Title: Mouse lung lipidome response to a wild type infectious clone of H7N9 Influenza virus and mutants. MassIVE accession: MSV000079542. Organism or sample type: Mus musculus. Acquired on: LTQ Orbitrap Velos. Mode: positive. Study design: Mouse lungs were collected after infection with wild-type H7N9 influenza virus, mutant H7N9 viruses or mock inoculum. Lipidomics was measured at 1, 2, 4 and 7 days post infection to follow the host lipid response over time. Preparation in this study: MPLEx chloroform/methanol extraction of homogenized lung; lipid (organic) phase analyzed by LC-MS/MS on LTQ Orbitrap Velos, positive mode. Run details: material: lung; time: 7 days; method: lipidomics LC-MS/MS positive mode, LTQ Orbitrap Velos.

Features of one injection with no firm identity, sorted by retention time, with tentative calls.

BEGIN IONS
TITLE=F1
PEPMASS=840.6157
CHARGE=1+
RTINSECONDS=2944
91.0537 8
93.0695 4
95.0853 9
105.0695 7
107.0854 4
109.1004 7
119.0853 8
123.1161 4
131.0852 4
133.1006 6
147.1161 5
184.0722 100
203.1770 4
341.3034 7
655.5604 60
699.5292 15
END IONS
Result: Small ions: 133.1006 C10H13+, 119.0853 C9H11+, 109.1004 C8H13+, 105.0695 C8H9+, 95.0853 C7H11+, 91.0537 C7H7+.

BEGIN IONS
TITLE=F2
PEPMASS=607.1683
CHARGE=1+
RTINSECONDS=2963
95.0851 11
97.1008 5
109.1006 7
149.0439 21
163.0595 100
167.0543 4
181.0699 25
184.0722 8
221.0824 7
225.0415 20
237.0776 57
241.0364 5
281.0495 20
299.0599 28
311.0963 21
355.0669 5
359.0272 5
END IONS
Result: Small ions: 109.1006 C8H13+, 95.0851 C7H11+.

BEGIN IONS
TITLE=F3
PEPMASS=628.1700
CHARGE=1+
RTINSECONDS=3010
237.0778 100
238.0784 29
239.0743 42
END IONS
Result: Unknown.

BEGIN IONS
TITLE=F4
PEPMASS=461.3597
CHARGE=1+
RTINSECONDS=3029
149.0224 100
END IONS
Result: Best ion formula, uncertain: C29H49O4+. Class: Benzene and substituted derivatives.
Possible structures for C29H48O4 [M+H]+ (probability): 0.16 1-O-decyl 2-O-undecyl benzene-1,2-dicarboxylate, CCCCCCCCCCCOC(=O)c1ccccc1C(=O)OCCCCCCCCCC; 0.06 1-O-decyl 2-O-(9-methyldecyl) benzene-1,2-dicarboxylate, CCCCCCCCCCOC(=O)c1ccccc1C(=O)OCCCCCCCCC(C)C; 0.05 CCCCCCCCCCCCCCOC(=O)c1ccccc1C(=O)OC(C)CCC(C)C; 0.04 2-O-(8-methylnonyl) 1-O-undecyl benzene-1,2-dicarboxylate, CCCCCCCCCCCOC(=O)c1ccccc1C(=O)OCCCCCCCC(C)C; 0.03 1-O-butyl 2-O-heptadecyl benzene-1,2-dicarboxylate, CCCCCCCCCCCCCCCCCOC(=O)c1ccccc1C(=O)OCCCC; 0.66 none of these
Annotated peaks: 149.0224 C8H5O3+

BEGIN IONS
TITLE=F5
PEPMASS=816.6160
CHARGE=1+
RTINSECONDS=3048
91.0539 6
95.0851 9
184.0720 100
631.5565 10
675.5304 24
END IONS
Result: Small ions: 95.0851 C7H11+, 91.0539 C7H7+.

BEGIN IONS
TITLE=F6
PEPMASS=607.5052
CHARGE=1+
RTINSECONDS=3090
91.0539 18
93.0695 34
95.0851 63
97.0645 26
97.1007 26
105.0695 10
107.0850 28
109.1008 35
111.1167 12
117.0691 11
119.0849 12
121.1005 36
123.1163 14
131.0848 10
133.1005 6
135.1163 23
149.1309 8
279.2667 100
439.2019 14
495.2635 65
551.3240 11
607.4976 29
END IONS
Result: Best ion formula, uncertain: C41H67O3+.
Annotated peaks: 91.0539 C7H7+; 93.0695 C7H9+; 95.0851 C7H11+; 97.0645 C6H9O+; 97.1007 C7H13+; 105.0695 C8H9+; 107.0850 C8H11+; 109.1008 C8H13+; 111.1167 C8H15+; 117.0691 C9H9+; 119.0849 C9H11+; 121.1005 C9H13+; 123.1163 C9H15+; 131.0848 C10H11+; 133.1005 C10H13+; 135.1163 C10H15+; 149.1309 C11H17+; 279.2667 C19H35O+

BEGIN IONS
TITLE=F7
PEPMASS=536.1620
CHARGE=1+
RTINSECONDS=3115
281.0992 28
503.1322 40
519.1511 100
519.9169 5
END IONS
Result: Reads as siloxane background ion. A better scan would help confirm this.

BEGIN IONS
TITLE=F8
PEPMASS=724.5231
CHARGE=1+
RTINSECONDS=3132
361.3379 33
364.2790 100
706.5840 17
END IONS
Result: Best ion formula, uncertain: C41H75NO7P+. A better scan would help confirm this.

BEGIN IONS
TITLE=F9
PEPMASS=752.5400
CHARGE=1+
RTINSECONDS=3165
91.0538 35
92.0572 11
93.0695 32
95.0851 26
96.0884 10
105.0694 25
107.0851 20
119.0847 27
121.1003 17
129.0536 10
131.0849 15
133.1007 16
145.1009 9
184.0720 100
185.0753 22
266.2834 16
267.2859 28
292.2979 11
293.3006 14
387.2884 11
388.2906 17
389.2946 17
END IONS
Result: Small ions: 145.1009 C11H13+, 133.1007 C10H13+, 131.0849 C10H11+, 121.1003 C9H13+, 119.0847 C9H11+, 107.0851 C8H11+, 105.0694 C8H9+, 95.0851 C7H11+, 93.0695 C7H9+, 91.0538 C7H7+.

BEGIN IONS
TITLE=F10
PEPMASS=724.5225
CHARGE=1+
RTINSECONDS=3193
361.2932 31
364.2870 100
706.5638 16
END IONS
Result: Best ion formula, uncertain: C41H75NO7P+. A better scan would help confirm this.

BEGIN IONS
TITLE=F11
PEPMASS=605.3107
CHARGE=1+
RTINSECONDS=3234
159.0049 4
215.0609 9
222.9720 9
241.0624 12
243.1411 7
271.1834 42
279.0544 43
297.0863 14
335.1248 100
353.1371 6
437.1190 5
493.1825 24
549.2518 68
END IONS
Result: Composition C33H51O6P2+; not identified further. A better scan would help confirm this.

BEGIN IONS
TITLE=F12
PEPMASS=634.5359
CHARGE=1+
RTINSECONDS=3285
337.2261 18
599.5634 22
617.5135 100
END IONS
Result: Best ion formula, uncertain: C39H72NO5+.
Annotated peaks: 617.5135 C39H69O5+

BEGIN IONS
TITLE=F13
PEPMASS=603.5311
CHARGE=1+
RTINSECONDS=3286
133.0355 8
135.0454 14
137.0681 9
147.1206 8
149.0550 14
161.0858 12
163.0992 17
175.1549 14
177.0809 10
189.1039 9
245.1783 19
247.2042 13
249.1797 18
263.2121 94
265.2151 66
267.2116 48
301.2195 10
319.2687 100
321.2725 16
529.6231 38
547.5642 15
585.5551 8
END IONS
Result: Best ion formula, uncertain: C39H71O4+.

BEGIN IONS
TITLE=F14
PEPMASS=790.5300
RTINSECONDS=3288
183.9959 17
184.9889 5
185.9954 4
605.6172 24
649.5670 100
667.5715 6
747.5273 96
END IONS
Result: C43H78NNaO8P+; most likely C43H78NO8P as [M+Na]+. No structure assigned. A better scan would help confirm this.
Annotated peaks: 649.5670 C41H78O3P+; 747.5273 C42H77NaO7P+

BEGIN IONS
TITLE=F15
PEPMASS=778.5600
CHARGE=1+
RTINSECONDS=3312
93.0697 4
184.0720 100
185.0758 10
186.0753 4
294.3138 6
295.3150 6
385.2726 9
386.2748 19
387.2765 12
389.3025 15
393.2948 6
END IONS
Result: Best ion formula, uncertain: C45H79NO7P+. What was isolated is the M+2 isotope of that ion.
